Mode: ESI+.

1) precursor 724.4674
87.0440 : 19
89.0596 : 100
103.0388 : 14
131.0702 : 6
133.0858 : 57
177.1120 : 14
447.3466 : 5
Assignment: Tentative composition C32H70NO16+. Confidence 0.59. Retention time: 192 s.
Possible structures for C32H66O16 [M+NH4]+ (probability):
- OCCOCCOCCOCCOCCOCCOCCOCCCCOCCOCCOCCOCCOCCOCCOCCO (in silico): 0.11
- CCOCCOCCOCCOCCOCCOCCOCCOCCOCCOCCOCCOCCOCCOCCOCCO: 0.04
- none of these: 0.85
Assigned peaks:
- 87.0440 = C4H7O2+
- 89.0596 = C4H9O2+
- 103.0388 = C4H7O3+
- 131.0702 = C6H11O3+
- 177.1120 = C8H17O4+

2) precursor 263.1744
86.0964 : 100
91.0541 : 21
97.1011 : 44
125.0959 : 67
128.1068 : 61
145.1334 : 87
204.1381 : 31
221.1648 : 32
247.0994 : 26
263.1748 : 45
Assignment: Tentatively N1-acetyl-N7-phenylacetyl cadaverine, CC(=O)NCCCCCNC(=O)Cc1ccccc1 (C15H22N2O2, [M+H]+). Likely class: Benzene and substituted derivatives. Confidence 0.66. Retention time: 186 s.
Possible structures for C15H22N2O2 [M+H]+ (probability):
- N1-acetyl-N7-phenylacetyl cadaverine, CC(=O)NCCCCCNC(=O)Cc1ccccc1: 0.66
- none of these: 0.34
Assigned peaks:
- 86.0964 = C5H12N+ (loss of C10H11NO2)
- 91.0541 = C7H7+ (loss of C8H16N2O2)
- 97.1011 = C7H13+ (loss of C8H10N2O2)
- 125.0959 = C8H13O+ (loss of C7H10N2O)
- 128.1068 = C7H14NO+ (loss of C8H9NO)
- 145.1334 = C7H17N2O+ (loss of C8H6O)
- 204.1381 = C13H18NO+ (loss of C2H5NO)
- 221.1648 = C13H21N2O+ (loss of C2H2O)
- 263.1748 = C15H23N2O2+ precursor

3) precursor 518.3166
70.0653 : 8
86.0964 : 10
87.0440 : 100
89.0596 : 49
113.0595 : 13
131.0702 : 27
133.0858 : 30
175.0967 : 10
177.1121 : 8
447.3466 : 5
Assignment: Tentative composition C22H48NO12+. Confidence 0.56. Retention time: 179 s.
Possible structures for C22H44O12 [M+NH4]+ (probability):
- COC(=O)CCOCCOCCOCCOCCOCCOCCOCCOCCOCCO: 0.21
- none of these: 0.79
Assigned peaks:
- 87.0440 = C4H7O2+
- 89.0596 = C4H9O2+
- 113.0595 = C6H9O2+
- 131.0702 = C6H11O3+
- 175.0967 = C8H15O4+
- 177.1121 = C8H17O4+

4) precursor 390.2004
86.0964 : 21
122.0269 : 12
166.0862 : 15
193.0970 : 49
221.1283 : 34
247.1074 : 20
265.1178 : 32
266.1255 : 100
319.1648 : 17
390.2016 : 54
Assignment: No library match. Candidate ion formulas, none certain: C20H28N3O5+ 0.14. Small ions: 86.0964 C5H12N+. Often a marker: 86.0964 (leucine or isoleucine immonium); isomers are possible. Retention time: 181 s.

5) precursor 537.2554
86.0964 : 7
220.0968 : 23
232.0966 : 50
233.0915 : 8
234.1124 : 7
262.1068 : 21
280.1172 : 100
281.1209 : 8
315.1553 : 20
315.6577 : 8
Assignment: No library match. Candidate ion formulas, none certain: C25H37N4O9+ 0.09. Small ions: 86.0964 C5H12N+. Retention time: 181 s.

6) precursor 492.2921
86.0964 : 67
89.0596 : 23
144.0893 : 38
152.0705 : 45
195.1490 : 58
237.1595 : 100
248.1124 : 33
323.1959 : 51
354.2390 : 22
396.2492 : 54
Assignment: Tentative composition C22H42N3O9+. This scan alone may not settle the call. Confidence 0.73. Retention time: 187 s.
Assigned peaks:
- 86.0964 = C5H12N+
- 89.0596 = C4H9O2+
- 152.0705 = C8H10NO2+
- 195.1490 = C11H19N2O+
- 237.1595 = C13H21N2O2+
- 248.1124 = C10H18NO6+
- 354.2390 = C18H32N3O4+ (loss of C4H10O5)
- 396.2492 = C20H34N3O5+ (loss of C2H8O4)

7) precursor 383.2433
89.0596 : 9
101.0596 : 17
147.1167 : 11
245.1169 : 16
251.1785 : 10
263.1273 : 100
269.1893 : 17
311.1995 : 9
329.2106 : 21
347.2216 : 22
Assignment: Ion formula C21H35O6+; adduct and structure open. This scan alone may not settle the call. Some main peaks are unassigned, so the spectrum may be mixed. Retention time: 190 s.

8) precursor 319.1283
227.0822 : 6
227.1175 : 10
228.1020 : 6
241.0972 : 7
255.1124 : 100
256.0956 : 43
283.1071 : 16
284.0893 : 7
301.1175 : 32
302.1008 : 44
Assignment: Likely formula C16H18N2O5 ([M+H]+, ion C16H19N2O5+). Confidence 0.89. Retention time: 194 s.
Possible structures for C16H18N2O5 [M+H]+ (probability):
- C=CC1=C(C)C(=O)NC1=CC1(O)NC(=O)C(CCC(=O)O)=C1C: 0.16
- C=CC1=C(C)C(=O)NC1(O)C=C1NC(=O)C(CCC(=O)O)=C1C: 0.15
- C=CC1=C(C)C(O)(C=C2NC(=O)C(CCC(=O)O)=C2C)NC1=O: 0.12
- C=CC1=C(C)C(=CC2(O)NC(=O)C(CCC(=O)O)=C2C)NC1=O: 0.12
- none of these: 0.45
Assigned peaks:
- 227.0822 = C13H11N2O2+ (loss of C3H8O3)
- 227.1175 = C14H15N2O+ (loss of C2H4O4)
- 228.1020 = C14H14NO2+ (loss of C2H5NO3)
- 241.0972 = C14H13N2O2+ (loss of C2H6O3)
- 255.1124 = C15H15N2O2+ (loss of CH2O2 + H2O)
- 283.1071 = C16H15N2O3+ (loss of 2 H2O)
- 301.1175 = C16H17N2O4+ (loss of H2O)

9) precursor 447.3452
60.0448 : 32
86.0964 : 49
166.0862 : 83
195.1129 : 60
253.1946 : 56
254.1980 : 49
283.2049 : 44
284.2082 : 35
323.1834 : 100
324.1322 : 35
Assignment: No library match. Formula: undetermined. Small ions: 86.0964 C5H12N+, 60.0448 C2H6NO+. Often a marker: 86.0964 (leucine or isoleucine immonium); isomers are possible. Retention time: 187 s.

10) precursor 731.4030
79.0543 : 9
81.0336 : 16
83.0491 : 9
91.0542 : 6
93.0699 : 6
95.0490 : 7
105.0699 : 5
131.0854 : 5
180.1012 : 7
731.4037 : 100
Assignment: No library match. Formula: undetermined. Small ions: 131.0854 C10H11+, 105.0699 C8H9+, 95.0490 C6H7O+, 93.0699 C7H9+, 91.0542 C7H7+, 83.0491 C5H7O+, 81.0336 C5H5O+, 79.0543 C6H7+. Often a marker: 91.0542 (benzyl or tropylium); isomers are possible. Retention time: 195 s.

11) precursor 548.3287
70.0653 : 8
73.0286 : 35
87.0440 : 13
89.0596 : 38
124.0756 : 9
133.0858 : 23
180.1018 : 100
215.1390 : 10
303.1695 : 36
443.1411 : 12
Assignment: Tentative composition C23H50NO13+. Likely class: Carboxylic acids and derivatives. This scan alone may not settle the call. Confidence 0.83. Retention time: 189 s.
Assigned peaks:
- 73.0286 = C3H5O2+
- 87.0440 = C4H7O2+
- 89.0596 = C4H9O2+
- 180.1018 = C10H14NO2+

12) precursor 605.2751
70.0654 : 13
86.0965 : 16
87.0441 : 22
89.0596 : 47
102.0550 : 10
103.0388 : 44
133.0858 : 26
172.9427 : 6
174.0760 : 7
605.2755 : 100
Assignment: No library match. Formula: undetermined. Small ions: 174.0760 C7H12NO4+, 103.0388 C4H7O3+, 102.0550 C4H8NO2+, 89.0596 C4H9O2+, 87.0441 C4H7O2+, 86.0965 C5H12N+, 70.0654 C4H8N+. Often a marker: 89.0596 (polyethylene glycol unit), 86.0965 (leucine or isoleucine immonium), 70.0654 (proline immonium); isomers are possible. Retention time: 179 s.

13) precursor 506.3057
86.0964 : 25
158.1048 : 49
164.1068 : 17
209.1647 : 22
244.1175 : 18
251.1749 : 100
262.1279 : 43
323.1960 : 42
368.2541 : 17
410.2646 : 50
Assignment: Tentative composition C23H44N3O9+. This scan alone may not settle the call. Confidence 0.64. Retention time: 195 s.
Assigned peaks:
- 86.0964 = C5H12N+
- 164.1068 = C10H14NO+
- 209.1647 = C12H21N2O+
- 244.1175 = C11H18NO5+
- 251.1749 = C14H23N2O2+
- 262.1279 = C11H20NO6+
- 368.2541 = C19H34N3O4+ (loss of C4H10O5)
- 410.2646 = C21H36N3O5+ (loss of C2H8O4)

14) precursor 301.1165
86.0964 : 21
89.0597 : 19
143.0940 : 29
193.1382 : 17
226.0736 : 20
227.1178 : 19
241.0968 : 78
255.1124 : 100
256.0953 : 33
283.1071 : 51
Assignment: Likely formula C16H16N2O4 ([M+H]+, ion C16H17N2O4+). Confidence 0.72. Retention time: 186 s.
Assigned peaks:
- 226.0736 = C13H10N2O2+•
- 227.1178 = C14H15N2O+ (loss of C2H2O3)
- 241.0968 = C14H13N2O2+ (loss of C2H4O2)
- 255.1124 = C15H15N2O2+ (loss of CH2O2)
- 283.1071 = C16H15N2O3+ (loss of H2O)

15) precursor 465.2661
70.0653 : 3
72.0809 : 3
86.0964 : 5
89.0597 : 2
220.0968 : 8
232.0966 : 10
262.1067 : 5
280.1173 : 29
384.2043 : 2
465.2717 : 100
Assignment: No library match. Formula: undetermined. Small ions: 89.0597 C4H9O2+, 86.0964 C5H12N+, 72.0809 C4H10N+, 70.0653 C4H8N+. Often a marker: 86.0964 (leucine or isoleucine immonium); isomers are possible. Retention time: 184 s.

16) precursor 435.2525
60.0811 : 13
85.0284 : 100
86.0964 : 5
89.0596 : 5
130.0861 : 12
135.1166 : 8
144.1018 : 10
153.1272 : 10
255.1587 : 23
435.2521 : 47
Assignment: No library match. Candidate ion formulas, none certain: C20H39N2O6S+ 0.13. Small ions: 153.1272 C10H17O+, 144.1018 C7H14NO2+, 135.1166 C10H15+, 130.0861 C6H12NO2+, 85.0284 C4H5O2+, 60.0811 C3H10N+. Often a marker: 85.0284 (the acylcarnitine marker); isomers are possible. Retention time: 194 s.

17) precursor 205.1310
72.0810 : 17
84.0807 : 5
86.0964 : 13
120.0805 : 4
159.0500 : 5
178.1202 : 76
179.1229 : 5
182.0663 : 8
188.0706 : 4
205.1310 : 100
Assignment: Likely formula C10H18N2O ([M+Na]+, ion C10H18N2NaO+). This scan alone may not settle the call. Confidence 0.92. Retention time: 190 s.
Assigned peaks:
- 72.0810 = C4H10N+ (loss of C6H8NNaO)
- 84.0807 = C5H10N+ (loss of C5H8NNaO)
- 86.0964 = C5H12N+ (loss of C5H6NNaO)
- 120.0805 = C8H10N+ (loss of C2H8NNaO)
- 178.1202 = C9H17NNaO+ (loss of HCN)
- 205.1310 = C10H18N2NaO+ precursor

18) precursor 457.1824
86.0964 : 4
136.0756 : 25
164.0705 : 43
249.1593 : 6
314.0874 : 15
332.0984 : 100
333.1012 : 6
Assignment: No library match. Formula: undetermined. Small ions: 136.0756 C8H10NO+. Often a marker: 136.0756 (tyrosine immonium); isomers are possible. Retention time: 188 s.

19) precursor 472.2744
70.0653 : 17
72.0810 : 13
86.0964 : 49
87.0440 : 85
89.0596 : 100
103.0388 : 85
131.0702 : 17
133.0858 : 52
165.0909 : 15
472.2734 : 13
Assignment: Tentative composition C20H42NO11+. Confidence 0.76. Retention time: 186 s.
Assigned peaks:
- 87.0440 = C4H7O2+
- 89.0596 = C4H9O2+
- 103.0388 = C4H7O3+
- 131.0702 = C6H11O3+
- 165.0909 = C10H13O2+
- 472.2734 = C20H42NO11+ precursor

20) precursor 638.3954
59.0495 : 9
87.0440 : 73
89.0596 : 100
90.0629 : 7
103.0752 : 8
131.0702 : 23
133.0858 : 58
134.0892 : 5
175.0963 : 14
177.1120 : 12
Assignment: Likely formula C27H56O15 ([M+NH4]+, ion C27H60NO15+). Confidence 0.72. Retention time: 185 s.
Assigned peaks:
- 59.0495 = C3H7O+
- 87.0440 = C4H7O2+
- 89.0596 = C4H9O2+
- 103.0752 = C5H11O2+
- 131.0702 = C6H11O3+
- 175.0963 = C8H15O4+
- 177.1120 = C8H17O4+

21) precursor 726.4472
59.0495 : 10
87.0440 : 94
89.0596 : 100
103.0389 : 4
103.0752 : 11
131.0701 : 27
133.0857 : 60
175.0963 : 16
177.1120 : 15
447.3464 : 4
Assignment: Likely formula C31H64O17 ([M+NH4]+, ion C31H68NO17+). Confidence 0.71. Retention time: 195 s.
Assigned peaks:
- 59.0495 = C3H7O+
- 87.0440 = C4H7O2+
- 89.0596 = C4H9O2+
- 103.0389 = C4H7O3+
- 103.0752 = C5H11O2+
- 131.0701 = C6H11O3+
- 175.0963 = C8H15O4+
- 177.1120 = C8H17O4+

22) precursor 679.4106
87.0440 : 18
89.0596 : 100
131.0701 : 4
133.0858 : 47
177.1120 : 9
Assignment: Likely HO-PEG15-OH, OCCOCCOCCOCCOCCOCCOCCOCCOCCOCCOCCOCCOCCOCCOCCO (C30H62O16, [M+H]+). Likely class: Organooxygen compounds. Confidence 0.86. Retention time: 192 s.
Possible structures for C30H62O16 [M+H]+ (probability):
- HO-PEG15-OH, OCCOCCOCCOCCOCCOCCOCCOCCOCCOCCOCCOCCOCCOCCOCCO: 0.86
- none of these: 0.14
Assigned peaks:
- 87.0440 = C4H7O2+
- 89.0596 = C4H9O2+ (*CCOCCO)
- 131.0701 = C6H11O3+
- 177.1120 = C8H17O4+ (*CCOCCOCCOCCO)

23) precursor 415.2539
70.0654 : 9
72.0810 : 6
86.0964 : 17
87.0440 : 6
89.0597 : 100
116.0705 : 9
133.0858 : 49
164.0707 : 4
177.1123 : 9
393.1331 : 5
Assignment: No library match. Candidate ion formulas, none certain: C19H35N4O6+ 0.16. Small ions: 116.0705 C5H10NO2+, 89.0597 C4H9O2+, 87.0440 C4H7O2+, 86.0964 C5H12N+, 72.0810 C4H10N+, 70.0654 C4H8N+. Often a marker: 89.0597 (polyethylene glycol unit), 86.0964 (leucine or isoleucine immonium); isomers are possible. Retention time: 186 s.

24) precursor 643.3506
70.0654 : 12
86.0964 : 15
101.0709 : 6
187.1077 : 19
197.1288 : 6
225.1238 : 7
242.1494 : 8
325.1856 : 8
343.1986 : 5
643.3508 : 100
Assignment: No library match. Formula: undetermined. Small ions: 101.0709 C4H9N2O+, 86.0964 C5H12N+, 70.0654 C4H8N+. Often a marker: 86.0964 (leucine or isoleucine immonium), 70.0654 (proline immonium); isomers are possible. Retention time: 185 s.

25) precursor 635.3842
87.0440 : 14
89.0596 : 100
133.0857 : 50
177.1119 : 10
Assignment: Likely HO-PEG14-OH, OCCOCCOCCOCCOCCOCCOCCOCCOCCOCCOCCOCCOCCOCCO (C28H58O15, [M+H]+). Likely class: Organooxygen compounds. Confidence 0.83. Retention time: 187 s.
Possible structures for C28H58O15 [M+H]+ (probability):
- HO-PEG14-OH, OCCOCCOCCOCCOCCOCCOCCOCCOCCOCCOCCOCCOCCOCCO: 0.83
- none of these: 0.17
Assigned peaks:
- 87.0440 = C4H7O2+
- 89.0596 = C4H9O2+ (*CCOCCO)
- 177.1119 = C8H17O4+ (*CCOCCOCCOCCO)

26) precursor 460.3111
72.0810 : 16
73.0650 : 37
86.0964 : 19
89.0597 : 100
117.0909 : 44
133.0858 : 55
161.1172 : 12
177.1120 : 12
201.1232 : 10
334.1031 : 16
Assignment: Likely PEG-10EO, CCOCCOCCOCCOCCOCCOCCOCCOCCOCCO (C20H42O10, [M+NH4]+). Likely class: Organooxygen compounds. Confidence 0.71. Retention time: 190 s.
Possible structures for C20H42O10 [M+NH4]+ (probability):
- PEG-10EO, CCOCCOCCOCCOCCOCCOCCOCCOCCOCCO: 0.71
- none of these: 0.29
Assigned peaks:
- 73.0650 = C4H9O+ (*CCOCC)
- 89.0597 = C4H9O2+
- 117.0909 = C6H13O2+ (*CCOCCOCC)
- 161.1172 = C8H17O3+ (*CCOCCOCCOCC)
- 177.1120 = C8H17O4+

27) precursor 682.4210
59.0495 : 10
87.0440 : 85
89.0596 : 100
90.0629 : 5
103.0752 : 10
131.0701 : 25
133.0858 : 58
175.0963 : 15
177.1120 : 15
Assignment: Likely formula C29H60O16 ([M+NH4]+, ion C29H64NO16+). Confidence 0.76. Retention time: 190 s.
Assigned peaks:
- 59.0495 = C3H7O+
- 87.0440 = C4H7O2+
- 89.0596 = C4H9O2+
- 103.0752 = C5H11O2+
- 131.0701 = C6H11O3+
- 175.0963 = C8H15O4+
- 177.1120 = C8H17O4+

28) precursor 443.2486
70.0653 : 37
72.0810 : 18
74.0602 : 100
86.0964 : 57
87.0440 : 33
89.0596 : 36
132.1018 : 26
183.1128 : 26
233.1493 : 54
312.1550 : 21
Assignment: Tentative composition C20H35N4O7+. Confidence 0.81. Retention time: 181 s.
Assigned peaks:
- 70.0653 = C4H8N+
- 72.0810 = C4H10N+
- 74.0602 = C3H8NO+
- 86.0964 = C5H12N+
- 87.0440 = C4H7O2+
- 89.0596 = C4H9O2+
- 132.1018 = C6H14NO2+
- 183.1128 = C9H15N2O2+
- 233.1493 = C10H21N2O4+
- 312.1550 = C14H22N3O5+ (loss of C6H13NO2)

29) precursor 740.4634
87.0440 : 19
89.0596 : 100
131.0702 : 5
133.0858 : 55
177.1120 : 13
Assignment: Likely HO-PEG16-OH, OCCOCCOCCOCCOCCOCCOCCOCCOCCOCCOCCOCCOCCOCCOCCOCCO (C32H66O17, [M+NH4]+). Likely class: Organooxygen compounds. Confidence 0.84. Retention time: 195 s.
Possible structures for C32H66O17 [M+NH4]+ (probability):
- HO-PEG16-OH, OCCOCCOCCOCCOCCOCCOCCOCCOCCOCCOCCOCCOCCOCCOCCOCCO: 0.84
- none of these: 0.16
Assigned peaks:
- 87.0440 = C4H7O2+
- 89.0596 = C4H9O2+ (*CCOCCO)
- 131.0702 = C6H11O3+
- 177.1120 = C8H17O4+ (*CCOCCOCCOCCO)

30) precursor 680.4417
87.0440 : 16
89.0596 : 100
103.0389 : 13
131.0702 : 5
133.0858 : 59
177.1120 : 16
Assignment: Likely formula C30H62O15 ([M+NH4]+, ion C30H66NO15+). Likely class: Organooxygen compounds. Confidence 0.87. Retention time: 187 s.
Possible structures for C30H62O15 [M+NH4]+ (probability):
- CCOCCOCCOCCOCCOCCOCCOCCOCCOCCOCCOCCOCCOCCOCCO: 0.43
- OCCOCCOCCOCCOCCOCCOCCCCOCCOCCOCCOCCOCCOCCOCCO: 0.17
- none of these: 0.40
Assigned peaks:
- 87.0440 = C4H7O2+
- 89.0596 = C4H9O2+
- 103.0389 = C4H7O3+
- 131.0702 = C6H11O3+
- 177.1120 = C8H17O4+

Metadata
Species: Homo sapiens
Mass spectrometer: Q Exactive
Study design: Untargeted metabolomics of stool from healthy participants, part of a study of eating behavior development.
Clinical group: healthy
Method: C18 RP-UHPLC, Q Exactive, positive mode
Material: stool
Extract: ethanol-water (9:1)
Data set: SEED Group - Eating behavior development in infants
Tags: Metabolomics
MassIVE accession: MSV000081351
